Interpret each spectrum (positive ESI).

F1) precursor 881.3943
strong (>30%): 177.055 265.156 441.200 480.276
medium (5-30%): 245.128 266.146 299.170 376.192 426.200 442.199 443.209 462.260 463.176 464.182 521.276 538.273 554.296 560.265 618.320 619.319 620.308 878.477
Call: Best ion formula, uncertain: C50H49N12O4+. (p = 0.55). Retention 261 s.
Peak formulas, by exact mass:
- m/z 177.055 C10H9O3+
- m/z 265.156 C14H21N2O3+
- m/z 266.146 C9H16N9O+
- m/z 376.192 C24H26NO3+
- m/z 426.200 C19H24N9O3+
- m/z 441.200 C20H25N8O4+
- m/z 442.199 C24H24N7O2+
- m/z 443.209 C26H27N4O3+
- m/z 480.276 C30H34N5O+
- m/z 554.296 C25H36N11O4+
- m/z 618.320 C36H40N7O3+

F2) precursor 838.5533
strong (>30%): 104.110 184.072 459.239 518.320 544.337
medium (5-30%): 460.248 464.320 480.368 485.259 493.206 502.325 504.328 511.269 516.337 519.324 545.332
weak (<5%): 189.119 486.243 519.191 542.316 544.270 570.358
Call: Best ion formula, uncertain: C46H81NO10P+. (p = 0.70). Retention 419 s.
Peak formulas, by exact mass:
- m/z 184.072 C9H12O4+•
- m/z 459.239 C26H35O7+
- m/z 480.368 C28H50NO5+
- m/z 504.328 C22H51NO9P+
- m/z 511.269 C23H44O10P+
- m/z 570.358 C30H53NO7P+

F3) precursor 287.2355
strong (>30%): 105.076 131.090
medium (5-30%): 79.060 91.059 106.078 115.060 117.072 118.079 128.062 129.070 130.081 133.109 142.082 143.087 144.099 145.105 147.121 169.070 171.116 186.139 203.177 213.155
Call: The ion is C20H31O+. Much of the strong signal is not assigned to this ion. Retention 498 s.

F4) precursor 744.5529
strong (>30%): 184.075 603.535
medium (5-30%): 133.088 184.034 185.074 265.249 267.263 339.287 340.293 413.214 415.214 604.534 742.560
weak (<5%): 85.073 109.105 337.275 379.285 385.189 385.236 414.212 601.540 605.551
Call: Best ion formula, uncertain: C41H79NO8P+. (p = 0.56). Retention 507 s.
Peak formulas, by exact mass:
- m/z 184.075 C12H10NO+
- m/z 337.275 C21H37O3+
- m/z 379.285 C23H39O4+
- m/z 603.535 C39H71O4+
- m/z 605.551 C39H73O4+

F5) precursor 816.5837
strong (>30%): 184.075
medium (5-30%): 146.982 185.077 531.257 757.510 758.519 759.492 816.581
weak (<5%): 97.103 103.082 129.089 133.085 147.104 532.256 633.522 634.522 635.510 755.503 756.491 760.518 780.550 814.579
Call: Best ion formula, uncertain: C46H84NNaO7P+. (p = 0.85). Retention 531 s.
Peak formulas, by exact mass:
- m/z 146.982 C2H5NaO4P+
- m/z 184.075 C12H10NO+
- m/z 758.519 C43H76NaO7P+•

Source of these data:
Sample origin: Mus musculus
Mass spectrometer: maXis 4G
Extract: methanol-water (7:3)
Treatment: taurocholic acid gavage
Material: stomach
Title: Bile acids gavage experiment
Keywords: bile acids, mice
